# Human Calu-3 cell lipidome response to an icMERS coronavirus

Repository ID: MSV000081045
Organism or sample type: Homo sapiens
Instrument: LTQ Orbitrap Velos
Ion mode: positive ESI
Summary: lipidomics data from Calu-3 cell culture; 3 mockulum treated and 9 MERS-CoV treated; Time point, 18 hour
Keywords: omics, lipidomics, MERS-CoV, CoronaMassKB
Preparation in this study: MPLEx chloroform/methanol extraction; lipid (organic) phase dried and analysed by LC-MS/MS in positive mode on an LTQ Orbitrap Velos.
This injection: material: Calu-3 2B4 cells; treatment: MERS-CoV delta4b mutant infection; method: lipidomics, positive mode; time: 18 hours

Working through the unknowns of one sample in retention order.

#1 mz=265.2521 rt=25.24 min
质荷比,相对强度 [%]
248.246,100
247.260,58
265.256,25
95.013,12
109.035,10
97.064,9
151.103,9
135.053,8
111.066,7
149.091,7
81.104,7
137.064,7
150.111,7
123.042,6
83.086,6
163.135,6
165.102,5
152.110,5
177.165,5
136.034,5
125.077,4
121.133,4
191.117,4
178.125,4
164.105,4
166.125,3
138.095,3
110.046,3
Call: Ion formula C18H33O+; adduct and structure open. This scan alone may not settle the call. Much of the strong signal is not assigned to this ion.

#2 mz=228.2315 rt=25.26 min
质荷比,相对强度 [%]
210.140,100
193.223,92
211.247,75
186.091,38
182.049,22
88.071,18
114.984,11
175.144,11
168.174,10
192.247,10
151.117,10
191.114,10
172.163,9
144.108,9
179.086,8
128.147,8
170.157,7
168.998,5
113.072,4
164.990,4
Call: Best ion formula, uncertain: C14H30NO+. This scan alone may not settle the call. Much of the strong signal is not assigned to this ion.

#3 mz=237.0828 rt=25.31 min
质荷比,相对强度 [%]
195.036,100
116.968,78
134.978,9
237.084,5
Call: Reads as calcium adduct ion (CaC8H21O3S+).

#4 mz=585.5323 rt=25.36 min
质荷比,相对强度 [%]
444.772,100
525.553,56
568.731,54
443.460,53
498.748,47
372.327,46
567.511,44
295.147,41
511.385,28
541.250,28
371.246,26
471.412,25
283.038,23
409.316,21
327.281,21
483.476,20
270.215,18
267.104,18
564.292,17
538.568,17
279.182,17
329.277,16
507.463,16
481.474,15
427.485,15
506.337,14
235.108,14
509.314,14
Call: Ion formula C36H70N2NaO2+; adduct and structure open. Another ion of the same compound would help confirm this. Much of the strong signal is not assigned to this ion.

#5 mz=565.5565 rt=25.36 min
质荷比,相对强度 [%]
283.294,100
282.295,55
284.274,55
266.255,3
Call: Best ion formula, uncertain: C36H71N2O2+. What was isolated is the M+2 isotope of that ion.

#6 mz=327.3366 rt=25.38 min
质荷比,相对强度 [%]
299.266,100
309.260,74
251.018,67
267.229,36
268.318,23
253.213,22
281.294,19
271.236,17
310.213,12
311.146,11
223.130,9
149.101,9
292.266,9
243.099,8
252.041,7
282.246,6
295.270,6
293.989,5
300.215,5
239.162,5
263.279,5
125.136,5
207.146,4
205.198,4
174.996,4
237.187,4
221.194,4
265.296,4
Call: Ion formula C20H43N2O+; adduct and structure open. This scan alone may not settle the call. Much of the strong signal is not assigned to this ion.

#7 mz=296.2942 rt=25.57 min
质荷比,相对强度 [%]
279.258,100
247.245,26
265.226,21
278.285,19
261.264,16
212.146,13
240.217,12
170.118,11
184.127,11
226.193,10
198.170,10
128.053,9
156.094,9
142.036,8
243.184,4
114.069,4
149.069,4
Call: Best ion formula, uncertain: C19H38NO+. This scan alone may not settle the call. Much of the strong signal is not assigned to this ion.

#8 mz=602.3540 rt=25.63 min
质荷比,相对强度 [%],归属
384.181,100,C22H26NO5+
165.923,37,
320.223,9,C19H30NO3+
321.275,6,C16H37N2O4+
241.117,5,C9H18N2NaO4+
219.162,5,
584.586,4,
Call: Likely Cn1c(=O)n(Cc2cc(C(C)(C)C)c(O)c(C(C)(C)C)c2)c(=O)n(Cc2cc(C(C)(C)C)c(O)c(C(C)(C)C)c2)c1=O (C34H49N3O5, [M+Na]+). This scan alone may not settle the call.
Structure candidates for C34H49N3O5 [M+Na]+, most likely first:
  Cn1c(=O)n(Cc2cc(C(C)(C)C)c(O)c(C(C)(C)C)c2)c(=O)n(Cc2cc(C(C)(C)C)c(O)c(C(C)(C)C)c2)c1=O: 73%
  none of these: 27%

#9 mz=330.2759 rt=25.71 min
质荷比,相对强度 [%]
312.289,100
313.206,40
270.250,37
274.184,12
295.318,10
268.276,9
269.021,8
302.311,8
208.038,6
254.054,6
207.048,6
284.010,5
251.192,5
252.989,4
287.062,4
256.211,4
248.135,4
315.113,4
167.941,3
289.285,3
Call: Ion formula C20H37NNaO+; adduct and structure open. Another ion of the same compound would help confirm this.

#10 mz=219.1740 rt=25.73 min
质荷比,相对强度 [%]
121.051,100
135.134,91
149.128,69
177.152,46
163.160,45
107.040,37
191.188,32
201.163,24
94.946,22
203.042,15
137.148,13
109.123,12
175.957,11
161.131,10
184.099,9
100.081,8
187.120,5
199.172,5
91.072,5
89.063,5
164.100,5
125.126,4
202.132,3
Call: Best ion formula, uncertain: C15H23O+. This scan alone may not settle the call. Much of the strong signal is not assigned to this ion.

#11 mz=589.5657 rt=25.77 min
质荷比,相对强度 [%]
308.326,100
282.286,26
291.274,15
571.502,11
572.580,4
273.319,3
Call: Best ion formula, uncertain: C38H73N2O2+. This scan alone may not settle the call. Much of the strong signal is not assigned to this ion.

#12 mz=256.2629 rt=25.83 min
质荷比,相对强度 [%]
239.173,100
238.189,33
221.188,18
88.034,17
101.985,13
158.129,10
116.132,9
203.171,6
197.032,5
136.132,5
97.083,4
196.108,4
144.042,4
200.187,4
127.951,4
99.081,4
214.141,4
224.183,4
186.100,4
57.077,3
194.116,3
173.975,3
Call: Best ion formula, uncertain: C16H34NO+. This scan alone may not settle the call. Much of the strong signal is not assigned to this ion.

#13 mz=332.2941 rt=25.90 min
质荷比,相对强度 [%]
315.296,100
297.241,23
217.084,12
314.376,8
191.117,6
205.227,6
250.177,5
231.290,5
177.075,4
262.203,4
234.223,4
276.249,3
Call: Best ion formula, uncertain: C22H38NO+. This scan alone may not settle the call. Much of the strong signal is not assigned to this ion.

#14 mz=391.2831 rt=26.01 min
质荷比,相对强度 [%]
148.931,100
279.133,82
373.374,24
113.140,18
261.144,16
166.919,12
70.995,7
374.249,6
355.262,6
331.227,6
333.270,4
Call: Best ion formula, uncertain: C24H39O4+. Much of the strong signal is not assigned to this ion.

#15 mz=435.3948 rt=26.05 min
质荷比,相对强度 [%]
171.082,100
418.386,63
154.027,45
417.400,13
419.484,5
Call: Ion formula C27H51N2O2+; adduct and structure open. This scan alone may not settle the call.

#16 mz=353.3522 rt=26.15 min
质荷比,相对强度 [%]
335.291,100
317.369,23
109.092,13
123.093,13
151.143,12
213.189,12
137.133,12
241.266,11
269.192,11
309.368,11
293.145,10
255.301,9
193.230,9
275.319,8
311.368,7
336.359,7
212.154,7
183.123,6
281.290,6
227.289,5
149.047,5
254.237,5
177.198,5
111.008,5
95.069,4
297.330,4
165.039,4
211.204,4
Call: Best ion formula, uncertain: C22H45N2O+. This scan alone may not settle the call. Much of the strong signal is not assigned to this ion.

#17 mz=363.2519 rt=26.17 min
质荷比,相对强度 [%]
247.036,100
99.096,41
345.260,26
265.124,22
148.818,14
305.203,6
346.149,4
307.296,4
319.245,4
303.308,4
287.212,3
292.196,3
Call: Ion formula C22H35O4+; adduct and structure open. This scan alone may not settle the call. Much of the strong signal is not assigned to this ion.

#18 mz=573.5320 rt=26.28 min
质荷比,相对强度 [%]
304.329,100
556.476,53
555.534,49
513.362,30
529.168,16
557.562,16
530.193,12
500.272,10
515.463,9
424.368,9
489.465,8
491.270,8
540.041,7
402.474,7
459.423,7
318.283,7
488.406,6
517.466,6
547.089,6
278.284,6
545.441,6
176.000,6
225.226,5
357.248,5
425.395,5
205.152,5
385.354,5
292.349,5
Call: Ion formula C35H70N2NaO2+; adduct and structure open. Another ion of the same compound would help confirm this. Much of the strong signal is not assigned to this ion.

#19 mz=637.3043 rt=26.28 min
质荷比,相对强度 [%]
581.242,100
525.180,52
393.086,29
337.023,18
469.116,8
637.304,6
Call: Neutral losses: C4H8 to 581.242. Formula candidates: C33H51O8P2+ (100% of fragment height).
